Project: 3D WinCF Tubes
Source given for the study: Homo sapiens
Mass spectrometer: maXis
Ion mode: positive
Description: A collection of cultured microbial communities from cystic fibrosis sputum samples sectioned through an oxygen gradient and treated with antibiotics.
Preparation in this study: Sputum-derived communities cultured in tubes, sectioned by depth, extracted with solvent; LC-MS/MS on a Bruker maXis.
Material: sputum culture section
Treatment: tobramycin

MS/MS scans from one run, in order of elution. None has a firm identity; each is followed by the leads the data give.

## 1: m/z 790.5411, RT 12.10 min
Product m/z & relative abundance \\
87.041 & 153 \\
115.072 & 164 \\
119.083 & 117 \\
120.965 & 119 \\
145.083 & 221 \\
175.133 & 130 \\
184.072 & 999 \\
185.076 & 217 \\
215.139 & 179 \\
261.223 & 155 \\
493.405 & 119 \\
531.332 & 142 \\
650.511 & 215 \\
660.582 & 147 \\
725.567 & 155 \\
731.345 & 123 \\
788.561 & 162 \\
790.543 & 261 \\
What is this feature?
Tentative composition C45H77NO8P+.

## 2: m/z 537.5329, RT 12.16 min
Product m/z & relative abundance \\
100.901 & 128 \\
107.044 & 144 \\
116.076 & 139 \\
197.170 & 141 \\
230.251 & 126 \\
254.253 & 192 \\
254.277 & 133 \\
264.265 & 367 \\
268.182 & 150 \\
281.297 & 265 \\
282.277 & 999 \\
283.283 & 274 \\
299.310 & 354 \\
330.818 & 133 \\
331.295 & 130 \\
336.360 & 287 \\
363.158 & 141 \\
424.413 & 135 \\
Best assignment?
Tentative composition C34H69N2O2+. A better scan would help confirm this. Some main peaks are unassigned, so the spectrum may be mixed.

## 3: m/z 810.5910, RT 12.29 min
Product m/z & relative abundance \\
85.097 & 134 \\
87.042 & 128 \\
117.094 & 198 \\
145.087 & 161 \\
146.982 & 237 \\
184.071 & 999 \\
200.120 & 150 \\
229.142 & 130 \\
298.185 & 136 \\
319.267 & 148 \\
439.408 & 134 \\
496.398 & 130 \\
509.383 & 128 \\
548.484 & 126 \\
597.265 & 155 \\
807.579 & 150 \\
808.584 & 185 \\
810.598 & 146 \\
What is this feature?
Unassigned.

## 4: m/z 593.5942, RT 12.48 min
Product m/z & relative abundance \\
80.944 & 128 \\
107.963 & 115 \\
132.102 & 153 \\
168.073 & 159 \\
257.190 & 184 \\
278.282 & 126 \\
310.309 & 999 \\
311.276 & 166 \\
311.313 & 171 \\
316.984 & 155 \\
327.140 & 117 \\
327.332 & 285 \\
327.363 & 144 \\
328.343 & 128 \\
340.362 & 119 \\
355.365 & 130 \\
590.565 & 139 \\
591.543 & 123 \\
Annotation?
Fragment formulas: 327.363 C22H47O+, 310.309 C20H40NO+, 132.102 C6H14NO2+. Tentative composition C38H77N2O2+.

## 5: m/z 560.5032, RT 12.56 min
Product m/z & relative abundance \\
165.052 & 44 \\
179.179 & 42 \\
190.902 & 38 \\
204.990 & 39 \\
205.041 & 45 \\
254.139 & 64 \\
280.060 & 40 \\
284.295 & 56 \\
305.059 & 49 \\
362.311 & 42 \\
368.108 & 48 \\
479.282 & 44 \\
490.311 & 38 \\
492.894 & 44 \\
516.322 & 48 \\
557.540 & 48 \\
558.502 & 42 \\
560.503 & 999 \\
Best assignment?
Ion formula C34H67NNaO3+; adduct and structure open. Another ion of the same compound would help confirm this.

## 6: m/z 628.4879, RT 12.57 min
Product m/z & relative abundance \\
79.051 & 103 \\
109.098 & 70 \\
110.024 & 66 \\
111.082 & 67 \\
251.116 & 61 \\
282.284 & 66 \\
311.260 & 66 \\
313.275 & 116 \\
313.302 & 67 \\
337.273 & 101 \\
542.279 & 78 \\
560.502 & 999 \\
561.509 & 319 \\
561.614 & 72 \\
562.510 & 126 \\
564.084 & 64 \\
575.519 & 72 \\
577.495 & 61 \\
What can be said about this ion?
Low-mass fragments fit 110.024 C5H4NO2+.

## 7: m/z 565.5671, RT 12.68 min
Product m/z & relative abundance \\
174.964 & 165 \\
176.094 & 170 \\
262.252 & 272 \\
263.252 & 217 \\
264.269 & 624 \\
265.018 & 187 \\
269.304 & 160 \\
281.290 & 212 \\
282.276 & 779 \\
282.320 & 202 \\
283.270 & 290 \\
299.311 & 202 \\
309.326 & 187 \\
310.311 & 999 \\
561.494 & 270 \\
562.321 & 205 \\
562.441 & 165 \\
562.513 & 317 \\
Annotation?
Tentative composition C36H73N2O2+. The call may need more than this one scan. Some main peaks are unassigned, so the spectrum may be mixed.

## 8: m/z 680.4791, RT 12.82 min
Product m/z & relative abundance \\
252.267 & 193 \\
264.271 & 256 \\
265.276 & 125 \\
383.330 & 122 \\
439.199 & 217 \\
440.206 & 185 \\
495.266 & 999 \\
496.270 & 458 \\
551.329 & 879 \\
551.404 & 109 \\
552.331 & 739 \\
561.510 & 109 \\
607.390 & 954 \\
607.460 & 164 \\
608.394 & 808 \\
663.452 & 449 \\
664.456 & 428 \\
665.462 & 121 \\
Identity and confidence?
Assigned ions: 607.390 C38H56O4P+, 551.329 C34H48O4P+, 495.266 C30H40O4P+. [M+NH4]+ of C42H63O4P, probably Tris(2,4-di-tert-butylphenyl)phosphate, CC(C)(C)c1ccc(OP(=O)(Oc2ccc(C(C)(C)C)cc2C(C)(C)C)Oc2ccc(C(C)(C)C)cc2C(C)(C)C)c(C(C)(C)C)c1. Estimated probability 0.77.
Candidates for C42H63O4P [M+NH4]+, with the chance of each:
Tris(2,4-di-tert-butylphenyl)phosphate, CC(C)(C)c1ccc(OP(=O)(Oc2ccc(C(C)(C)C)cc2C(C)(C)C)Oc2ccc(C(C)(C)C)cc2C(C)(C)C)c(C(C)(C)C)c1, p=0.77
something else, p=0.23

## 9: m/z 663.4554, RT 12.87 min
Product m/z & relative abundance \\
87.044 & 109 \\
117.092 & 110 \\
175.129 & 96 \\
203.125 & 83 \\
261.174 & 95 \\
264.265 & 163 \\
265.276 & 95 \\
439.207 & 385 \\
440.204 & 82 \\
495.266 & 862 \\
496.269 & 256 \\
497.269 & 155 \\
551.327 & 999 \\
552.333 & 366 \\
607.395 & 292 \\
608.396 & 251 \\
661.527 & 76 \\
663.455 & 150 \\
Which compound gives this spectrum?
[M+H]+ of C42H63O4P, probably Tris(2,4-di-tert-butylphenyl)phosphate, CC(C)(C)c1ccc(OP(=O)(Oc2ccc(C(C)(C)C)cc2C(C)(C)C)Oc2ccc(C(C)(C)C)cc2C(C)(C)C)c(C(C)(C)C)c1. Estimated probability 0.79.
Candidates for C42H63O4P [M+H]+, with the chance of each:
Tris(2,4-di-tert-butylphenyl)phosphate, CC(C)(C)c1ccc(OP(=O)(Oc2ccc(C(C)(C)C)cc2C(C)(C)C)Oc2ccc(C(C)(C)C)cc2C(C)(C)C)c(C(C)(C)C)c1, p=0.79
something else, p=0.21

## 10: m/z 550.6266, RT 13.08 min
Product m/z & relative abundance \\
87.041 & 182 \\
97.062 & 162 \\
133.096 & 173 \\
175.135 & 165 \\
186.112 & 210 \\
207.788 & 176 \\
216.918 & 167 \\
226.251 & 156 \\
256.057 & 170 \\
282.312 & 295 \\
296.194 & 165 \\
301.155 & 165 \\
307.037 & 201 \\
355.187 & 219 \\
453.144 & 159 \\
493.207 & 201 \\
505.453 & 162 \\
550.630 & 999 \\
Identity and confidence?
Tentative composition C38H80N+. Some main peaks are unassigned, so the spectrum may be mixed.

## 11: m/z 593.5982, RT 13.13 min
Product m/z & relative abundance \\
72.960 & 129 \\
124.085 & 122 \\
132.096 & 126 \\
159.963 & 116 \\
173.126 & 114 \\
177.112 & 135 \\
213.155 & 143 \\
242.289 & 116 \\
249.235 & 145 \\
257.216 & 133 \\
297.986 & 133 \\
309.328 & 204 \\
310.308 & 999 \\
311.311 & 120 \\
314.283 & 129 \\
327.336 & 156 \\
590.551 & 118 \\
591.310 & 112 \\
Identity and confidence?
Likely formula C38H76N2O2 ([M+H]+, ion C38H77N2O2+).

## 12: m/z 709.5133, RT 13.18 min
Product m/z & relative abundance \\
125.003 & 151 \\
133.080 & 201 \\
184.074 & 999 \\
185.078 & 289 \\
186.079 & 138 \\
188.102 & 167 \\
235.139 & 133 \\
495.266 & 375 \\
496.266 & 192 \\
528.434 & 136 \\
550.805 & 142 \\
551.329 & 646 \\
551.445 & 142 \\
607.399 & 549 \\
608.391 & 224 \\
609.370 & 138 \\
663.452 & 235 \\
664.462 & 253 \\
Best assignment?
Tentatively the lipid PS O-30:1 (C36H70NO9P, [M+NH4]+). Estimated probability 0.58.

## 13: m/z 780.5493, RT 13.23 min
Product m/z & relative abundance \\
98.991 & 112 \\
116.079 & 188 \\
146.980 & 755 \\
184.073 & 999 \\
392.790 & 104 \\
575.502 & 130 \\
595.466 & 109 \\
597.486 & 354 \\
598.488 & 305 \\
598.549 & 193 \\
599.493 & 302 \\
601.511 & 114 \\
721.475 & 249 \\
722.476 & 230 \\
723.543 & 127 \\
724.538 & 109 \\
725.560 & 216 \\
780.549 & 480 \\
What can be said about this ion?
Tentative composition C42H80NNaO8P+. Estimated probability 0.75.

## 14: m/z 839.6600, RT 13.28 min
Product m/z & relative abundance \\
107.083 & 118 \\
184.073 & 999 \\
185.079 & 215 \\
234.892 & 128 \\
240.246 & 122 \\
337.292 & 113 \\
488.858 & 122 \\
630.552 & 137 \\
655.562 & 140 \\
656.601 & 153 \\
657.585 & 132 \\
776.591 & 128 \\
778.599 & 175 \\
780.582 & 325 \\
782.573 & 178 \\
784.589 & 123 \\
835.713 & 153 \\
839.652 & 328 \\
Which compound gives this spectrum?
Tentatively the lipid PC O-40:5 (C48H88NO7P, [M+NH4]+). A better scan would help confirm this. Estimated probability 0.69.

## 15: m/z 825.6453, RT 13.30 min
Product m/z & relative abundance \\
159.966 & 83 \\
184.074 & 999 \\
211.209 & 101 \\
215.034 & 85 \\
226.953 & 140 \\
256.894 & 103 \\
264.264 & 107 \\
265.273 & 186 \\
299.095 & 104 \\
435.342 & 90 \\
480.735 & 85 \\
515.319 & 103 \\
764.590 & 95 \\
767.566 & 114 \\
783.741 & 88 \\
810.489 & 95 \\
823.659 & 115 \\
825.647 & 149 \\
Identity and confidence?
Assigned ions: 767.566 C43H80N2O7P+, 764.590 C45H83NO6P+, 515.319 C26H48N2O6P+, 215.034 C12H7O4+. Tentative composition C47H90N2O7P+.

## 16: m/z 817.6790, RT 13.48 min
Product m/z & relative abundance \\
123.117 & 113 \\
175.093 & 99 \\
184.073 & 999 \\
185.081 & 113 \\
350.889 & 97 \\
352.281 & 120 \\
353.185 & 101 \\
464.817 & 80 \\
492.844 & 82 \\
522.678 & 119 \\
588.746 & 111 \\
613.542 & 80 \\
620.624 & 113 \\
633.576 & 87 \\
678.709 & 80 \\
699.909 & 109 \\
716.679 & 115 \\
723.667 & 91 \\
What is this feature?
Probably PC O-38:2, C46H90NO7P, as [M+NH4]+. Estimated probability 0.75.
